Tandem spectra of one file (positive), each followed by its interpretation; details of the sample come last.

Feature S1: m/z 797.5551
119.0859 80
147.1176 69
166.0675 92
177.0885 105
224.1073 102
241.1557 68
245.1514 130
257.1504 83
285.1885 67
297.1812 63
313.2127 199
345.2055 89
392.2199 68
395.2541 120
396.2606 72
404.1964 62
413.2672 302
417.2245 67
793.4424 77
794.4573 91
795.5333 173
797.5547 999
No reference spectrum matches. No confident formula. Small ions: 147.1176 C11H15+, 119.0859 C9H11+. It comes off at 522 s.

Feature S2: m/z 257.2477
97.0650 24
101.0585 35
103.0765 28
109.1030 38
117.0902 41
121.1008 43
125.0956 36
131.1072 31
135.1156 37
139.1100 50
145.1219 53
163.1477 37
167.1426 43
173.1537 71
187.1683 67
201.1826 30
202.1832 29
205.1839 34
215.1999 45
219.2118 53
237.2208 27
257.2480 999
Tentatively Palmitic acid, CCCCCCCCCCCCCCCC(=O)O or a related isomer (C16H32O2, [M+H]+). It comes off at 522 s.

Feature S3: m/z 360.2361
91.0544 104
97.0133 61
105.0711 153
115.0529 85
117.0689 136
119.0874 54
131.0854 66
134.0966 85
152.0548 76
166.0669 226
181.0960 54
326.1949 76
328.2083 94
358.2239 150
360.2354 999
Best ion formula, uncertain: C22H34NOS+. A better scan would help confirm this. It comes off at 645 s.

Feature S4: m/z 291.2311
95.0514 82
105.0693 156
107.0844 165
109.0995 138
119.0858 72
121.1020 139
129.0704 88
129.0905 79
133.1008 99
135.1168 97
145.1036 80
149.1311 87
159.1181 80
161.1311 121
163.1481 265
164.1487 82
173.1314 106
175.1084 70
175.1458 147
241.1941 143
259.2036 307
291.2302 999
Best ion formula, uncertain: C19H31O2+. It comes off at 508 s.

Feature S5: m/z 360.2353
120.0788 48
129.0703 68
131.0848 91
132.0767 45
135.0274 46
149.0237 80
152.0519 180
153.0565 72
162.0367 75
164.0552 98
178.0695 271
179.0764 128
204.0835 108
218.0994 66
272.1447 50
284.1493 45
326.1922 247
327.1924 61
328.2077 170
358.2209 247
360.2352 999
Ion C22H34NOS+, likely [M+H]+ of C22H33NOS; structure open. It comes off at 548 s.
Peak formulas, by exact mass: 360.2352 = precursor | 328.2077 = C21H30NS+ loss of CH4O | 326.1922 = C21H28NS+ loss of CH6O | 272.1447 = C17H22NS+ loss of C5H12O | 218.0994 = C13H16NS+ loss of C9H18O | 204.0835 = C12H14NS+ loss of C10H20O | 179.0764 = C10H13NS+• | 178.0695 = C10H12NS+ loss of C12H22O | 162.0367 = C9H8NS+ loss of C13H26O | 131.0848 = C10H11+ | 129.0703 = C10H9+
Ranked candidates for C22H33NOS [M+H]+: Curacin D, C=CCC(CCC=CC=CCCC=CC1CSC(C2CC2C)=N1)OC 46% | C=CCC(CCC(C)=CC=CCCC=CC1CSC(C2CC2)=N1)OC 11% | 1-(2-ethyl-1,3-benzothiazol-1-ylidene)tridecan-2-one, CCCCCCCCCCCC(=O)C=S1C(CC)=Nc2ccccc21 4% | not listed 39%

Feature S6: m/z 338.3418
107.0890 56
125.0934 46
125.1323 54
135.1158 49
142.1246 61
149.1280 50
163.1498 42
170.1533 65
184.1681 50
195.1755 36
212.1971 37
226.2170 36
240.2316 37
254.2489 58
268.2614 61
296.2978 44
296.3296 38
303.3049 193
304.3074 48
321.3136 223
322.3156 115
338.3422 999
Probably FA 22:1 amide, C22H43NO, as [M+H]+. It comes off at 608 s.
Peak formulas, by exact mass: 338.3422 = precursor | 321.3136 = C22H41O+ loss of NH3 | 303.3049 = C22H39+ loss of H2O + NH3 | 296.3296 = C20H42N+ loss of C2H2O | 254.2489 = C16H32NO+ loss of C6H12 | 240.2316 = C15H30NO+ loss of C7H14 | 226.2170 = C14H28NO+ loss of C8H16 | 195.1755 = C13H23O+ loss of C9H21N | 170.1533 = C10H20NO+ loss of C12H24 | 135.1158 = C10H15+ | 125.1323 = C9H17+

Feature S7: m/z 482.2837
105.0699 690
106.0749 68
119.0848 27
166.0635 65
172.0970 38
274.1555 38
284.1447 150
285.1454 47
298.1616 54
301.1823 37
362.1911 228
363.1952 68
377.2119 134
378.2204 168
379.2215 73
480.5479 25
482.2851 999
Tentatively N,4-bis(1-phenylethyl)-N-[4-(1-phenylethyl)phenyl]aniline, CC(c1ccccc1)c1ccc(N(c2ccc(C(C)c3ccccc3)cc2)C(C)c2ccccc2)cc1 or a related isomer (C36H35N, [M+H]+). It comes off at 582 s.
Peak formulas, by exact mass: 482.2851 = precursor | 378.2204 = C28H28N+ loss of C8H8 | 377.2119 = C28H27N+• | 362.1911 = C27H24N+ loss of C9H12 | 284.1447 = C21H18N+ loss of C15H18 | 105.0699 = C8H9+
Ranked candidates for C36H35N [M+H]+: N,4-bis(1-phenylethyl)-N-[4-(1-phenylethyl)phenyl]aniline, CC(c1ccccc1)c1ccc(N(c2ccc(C(C)c3ccccc3)cc2)C(C)c2ccccc2)cc1 34% | not listed 66%

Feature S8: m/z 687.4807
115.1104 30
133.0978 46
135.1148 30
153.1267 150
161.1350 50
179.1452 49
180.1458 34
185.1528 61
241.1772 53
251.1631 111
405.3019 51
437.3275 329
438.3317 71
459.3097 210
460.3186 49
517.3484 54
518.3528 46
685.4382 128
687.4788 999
Best ion formula, uncertain: C39H68NaO8+. It comes off at 704 s.
Peak formulas, by exact mass: 687.4788 = precursor | 517.3484 = C29H50NaO6+ loss of C10H18O2 | 437.3275 = C26H45O5+ | 405.3019 = C25H41O4+ | 241.1772 = C12H26NaO3+ | 185.1528 = C11H21O2+ | 153.1267 = C10H17O+

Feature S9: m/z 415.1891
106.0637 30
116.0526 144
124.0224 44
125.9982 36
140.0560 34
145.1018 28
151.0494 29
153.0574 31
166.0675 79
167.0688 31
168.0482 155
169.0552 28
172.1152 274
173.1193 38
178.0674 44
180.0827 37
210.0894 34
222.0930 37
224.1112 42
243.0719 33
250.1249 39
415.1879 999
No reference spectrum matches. No confident formula. Small ions: 145.1018 C11H13+. It comes off at 541 s.

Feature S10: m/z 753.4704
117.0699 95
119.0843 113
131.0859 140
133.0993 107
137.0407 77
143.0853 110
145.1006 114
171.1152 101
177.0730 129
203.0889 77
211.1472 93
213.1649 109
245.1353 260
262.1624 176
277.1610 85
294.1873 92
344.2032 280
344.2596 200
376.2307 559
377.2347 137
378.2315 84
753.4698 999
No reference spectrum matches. No confident formula. Small ions: 145.1006 C11H13+, 143.0853 C11H11+, 131.0859 C10H11+, 117.0699 C9H9+. It comes off at 568 s.

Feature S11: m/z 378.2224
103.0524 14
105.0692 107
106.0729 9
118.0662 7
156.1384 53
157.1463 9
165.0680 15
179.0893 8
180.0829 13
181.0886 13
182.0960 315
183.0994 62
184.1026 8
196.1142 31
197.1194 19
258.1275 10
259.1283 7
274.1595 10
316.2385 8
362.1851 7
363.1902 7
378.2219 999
[M+H]+ of C28H27N; best candidate, uncertain: 4-(1-phenylethyl)-N-[4-(1-phenylethyl)phenyl]aniline, CC(c1ccccc1)c1ccc(Nc2ccc(C(C)c3ccccc3)cc2)cc1. A better scan would help confirm this. It comes off at 509 s.
Peak formulas, by exact mass: 378.2219 = precursor | 182.0960 = C13H12N+ loss of C15H16 | 105.0692 = C8H9+
Ranked candidates for C28H27N [M+H]+: 4-(1-phenylethyl)-N-[4-(1-phenylethyl)phenyl]aniline, CC(c1ccccc1)c1ccc(Nc2ccc(C(C)c3ccccc3)cc2)cc1 62% | not listed 38%

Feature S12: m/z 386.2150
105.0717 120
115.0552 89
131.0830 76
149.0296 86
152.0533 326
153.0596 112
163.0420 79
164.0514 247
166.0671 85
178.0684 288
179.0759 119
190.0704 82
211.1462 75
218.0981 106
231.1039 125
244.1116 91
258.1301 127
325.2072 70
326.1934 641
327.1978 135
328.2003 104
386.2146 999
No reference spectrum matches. No confident formula. Precursor loses C2H4O2 to 326.1934. Small ions: 115.0552 C9H7+. It comes off at 509 s.

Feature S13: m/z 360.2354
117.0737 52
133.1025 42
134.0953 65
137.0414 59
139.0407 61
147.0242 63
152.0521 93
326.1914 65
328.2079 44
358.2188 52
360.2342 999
Best ion formula, uncertain: C22H34NOS+. It comes off at 674 s.
Peak formulas, by exact mass: 360.2342 = precursor | 328.2079 = C21H30NS+ loss of CH4O | 326.1914 = C21H28NS+ loss of CH6O | 137.0414 = C8H9S+ | 134.0953 = C9H12N+ | 117.0737 = C6H13S+
Ranked candidates for C22H33NOS [M+H]+: Curacin D, C=CCC(CCC=CC=CCCC=CC1CSC(C2CC2C)=N1)OC 43% | not listed 57%

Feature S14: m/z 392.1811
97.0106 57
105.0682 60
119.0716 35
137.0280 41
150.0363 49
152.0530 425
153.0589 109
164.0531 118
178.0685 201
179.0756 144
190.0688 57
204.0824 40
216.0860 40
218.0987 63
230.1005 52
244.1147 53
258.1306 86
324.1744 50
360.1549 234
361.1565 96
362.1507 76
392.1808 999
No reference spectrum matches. No confident formula. Precursor loses CH4O to 360.1549. It comes off at 527 s.

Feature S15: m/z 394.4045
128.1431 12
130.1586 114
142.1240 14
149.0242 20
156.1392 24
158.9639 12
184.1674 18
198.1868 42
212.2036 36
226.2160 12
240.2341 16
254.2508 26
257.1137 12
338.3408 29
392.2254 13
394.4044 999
The ion is C26H52NO+. A better scan would help confirm this. It comes off at 690 s.

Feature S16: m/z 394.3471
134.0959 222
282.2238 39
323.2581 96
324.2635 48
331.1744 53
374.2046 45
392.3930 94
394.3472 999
The ion is C28H44N+. A better scan would help confirm this. It comes off at 662 s.

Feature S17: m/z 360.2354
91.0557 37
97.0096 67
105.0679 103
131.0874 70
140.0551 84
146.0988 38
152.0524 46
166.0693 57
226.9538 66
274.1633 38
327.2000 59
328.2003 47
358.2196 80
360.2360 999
Best ion formula, uncertain: C22H34NOS+. A better scan would help confirm this. It comes off at 737 s.

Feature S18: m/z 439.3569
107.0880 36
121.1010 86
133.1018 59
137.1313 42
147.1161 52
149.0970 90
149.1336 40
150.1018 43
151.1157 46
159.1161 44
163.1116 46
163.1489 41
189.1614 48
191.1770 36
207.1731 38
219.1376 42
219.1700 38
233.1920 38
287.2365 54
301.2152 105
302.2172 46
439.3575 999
The ion is C30H47O2+. It comes off at 586 s.

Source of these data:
Species: Cyanobacteria
Acquired on: maXis
Dataset: Cyanobacteria Plate 32 33 34
